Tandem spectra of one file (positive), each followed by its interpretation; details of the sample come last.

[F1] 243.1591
81.070	38	C6H9+
95.086	28	C7H11+
119.086	26	C9H11+
123.117	27
133.101	27
147.117	88
165.128	42	C11H17O+ (loss of C2H6O3)
175.112	27	C12H15O+ (loss of CH8O3)
187.076	90
229.144	100	C12H21O4+ (loss of CH2)
Identity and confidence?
A weak lead: FA 12:2;O2 methyl ester, C13H22O4, [M+H]+. Retention time: 212 s.

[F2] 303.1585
81.070	42	C6H9+
85.065	56	C5H9O+
95.086	47	C7H11+
107.086	42	C8H11+
109.101	43	C8H13+
147.117	35
161.060	100	C10H9O2+
257.190	38
285.185	50
285.221	36
Identity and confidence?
Best ion formula, uncertain: C18H23O4+. Retention time: 216 s.

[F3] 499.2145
107.086	13	C8H11+
209.079	33	C9H14NaO4+
213.073	19	C8H14NaO5+
223.094	13	C10H16NaO4+
295.115	22	C13H20NaO6+
299.110	16	C12H20NaO7+
309.130	42	C14H22NaO6+
313.125	19	C13H22NaO7+
395.168	21
499.215	100	precursor
Annotation?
Likely formula C22H36O11 ([M+Na]+, ion C22H36NaO11+). This scan alone may not settle the call. Retention time: 217 s.

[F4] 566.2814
59.050	16	C3H7O+
69.034	100	C4H5O+
87.044	24	C4H7O2+
101.060	45	C5H9O2+
119.070	9	C5H11O3+
137.060	36	C8H9O2+
155.070	35	C8H11O3+
173.081	11	C8H13O4+
187.097	26	C9H15O4+
239.107	10	C16H15O2+
Which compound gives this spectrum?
Best ion formula, uncertain: C25H44NO13+. Retention time: 218 s.

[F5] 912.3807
137.060	100	C8H9O2+
147.044	12	C9H7O2+
161.060	18	C10H9O2+
163.075	9	C10H11O2+
175.075	11	C11H11O2+
187.075	23	C12H11O2+
247.096	12	C14H15O4+
285.112	9	C17H17O4+
365.139	24	C22H21O5+
383.149	35	C22H23O6+
Best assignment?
Best ion formula, uncertain: C50H58NO15+. Retention time: 220 s.

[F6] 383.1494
81.070	9	C6H9+
95.086	12	C7H11+
107.085	12	C8H11+
109.101	15	C8H13+
131.049	9	C9H7O+
133.101	11
137.060	100	C8H9O2+
161.060	24	C10H9O2+
187.076	24	C12H11O2+
269.190	15
Best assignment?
Best ion formula, uncertain: C22H23O6+. Retention time: 221 s.

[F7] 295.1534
71.086	23	C5H11+
93.070	48	C7H9+
105.070	100	C8H9+
121.101	29
125.096	27	C8H13O+
147.044	56	C9H7O2+
165.091	52	C10H13O2+
245.117	55	C15H17O3+ (loss of CH6O2)
263.128	69	C15H19O4+ (loss of CH4O)
277.216	25
Annotation?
Likely formula C16H22O5 ([M+H]+, ion C16H23O5+). Retention time: 224 s.

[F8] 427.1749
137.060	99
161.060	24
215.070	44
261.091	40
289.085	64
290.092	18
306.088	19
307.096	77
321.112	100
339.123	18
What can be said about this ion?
No annotation. Retention time: 225 s.

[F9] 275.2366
81.070	25	C6H9+
95.086	36	C7H11+
109.101	28	C8H13+
133.101	22
147.117	22
149.133	21	C11H17+
199.112	100
257.154	21
257.190	22
275.236	27	precursor
Which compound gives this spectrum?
Likely formula C19H30O ([M+H]+, ion C19H31O+). Retention time: 228 s.
Candidates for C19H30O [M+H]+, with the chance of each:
Androstenol, CC12C=CCC1C1CCC3CC(O)CCC3(C)C1CC2: 0.17
CC12CCCCC1CCC1C3CCCC3(C=O)CCC12: 0.06
C=CC1(C)CCC2C(=CCC3C(CO)CCCC23C)C1: 0.03
something else: 0.74

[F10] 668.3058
117.070	17	C9H9+
131.049	5	C9H7O+
137.060	17	C8H9O2+
145.065	61	C10H9O+
173.060	100	C11H9O2+
174.063	4
175.075	3
177.091	7	C11H13O2+
205.086	44	C12H13O3+
447.348	3
Best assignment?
Best ion formula, uncertain: C36H46NO11+. Retention time: 229 s.

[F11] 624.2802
131.049	8	C9H7O+
137.060	100	C8H9O2+
161.060	57	C10H9O2+
163.075	23	C10H11O2+
175.076	7	C11H11O2+
265.086	6	C17H13O3+
291.101	10	C19H15O3+
297.112	16	C18H17O4+
299.128	10	C18H19O4+
519.202	17	C30H31O8+
What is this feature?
Best ion formula, uncertain: C34H42NO10+. This ion alone may not settle the call. Retention time: 233 s.

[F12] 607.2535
135.044	15	C8H7O2+
137.060	100	C8H9O2+
161.060	30	C10H9O2+
163.075	11	C10H11O2+
175.076	74	C11H11O2+
189.091	13	C12H13O2+
201.091	12	C13H13O2+
243.101	12	C15H15O3+
297.112	40	C18H17O4+
395.149	24	C23H23O6+
Which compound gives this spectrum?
Best ion formula, uncertain: C34H39O10+. Retention time: 234 s.

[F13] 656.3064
135.044	12	C8H7O2+
137.060	100	C8H9O2+
161.060	51	C10H9O2+
162.068	13	C10H10O2+•
175.075	50	C11H11O2+
189.091	11	C12H13O2+
243.101	10	C15H15O3+
297.112	26	C18H17O4+
377.138	10	C23H21O5+
395.149	31	C23H23O6+
What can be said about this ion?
Best ion formula, uncertain: C35H46NO11+. Retention time: 234 s.

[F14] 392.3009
81.070	58	C6H9+
91.054	54	C7H7+
95.086	65	C7H11+
109.101	69	C8H13+
121.101	56
133.101	62
149.024	100
275.200	93	C18H27O2+
293.211	91	C18H29O3+ (loss of C2H13NO3)
325.237	50	C19H33O4+ (loss of CH9NO2)
Identity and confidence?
Best ion formula, uncertain: C20H42NO6+. Retention time: 240 s.
Candidates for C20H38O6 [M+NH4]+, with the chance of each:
COC(CCCCCCCC(=O)O)C(CCCCCCCC(=O)O)OC (in silico): 0.10
Dimethyl (+/-)-phloionate, COC(=O)CCCCCCCC(O)C(O)CCCCCCCC(=O)OC: 0.03
something else: 0.87

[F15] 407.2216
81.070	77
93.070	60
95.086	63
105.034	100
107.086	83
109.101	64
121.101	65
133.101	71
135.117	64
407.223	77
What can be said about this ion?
Candidate ion formulas, none certain: C26H31O4+ 0.86. Assuming C26H31O4+: assigned ions: 109.101 C8H13+, 107.086 C8H11+, 105.034 C7H5O+, 95.086 C7H11+, 93.070 C7H9+, 81.070 C6H9+. Retention time: 243 s.

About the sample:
Source given for the study: environmental samples
Mass spectrometer: Q Exactive
Study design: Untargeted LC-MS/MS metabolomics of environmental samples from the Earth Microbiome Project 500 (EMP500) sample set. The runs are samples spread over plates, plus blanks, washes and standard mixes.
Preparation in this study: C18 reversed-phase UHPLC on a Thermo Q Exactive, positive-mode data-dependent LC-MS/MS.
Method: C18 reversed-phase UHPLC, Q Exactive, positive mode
Data set: EMP 500 Metabolomics
Tags: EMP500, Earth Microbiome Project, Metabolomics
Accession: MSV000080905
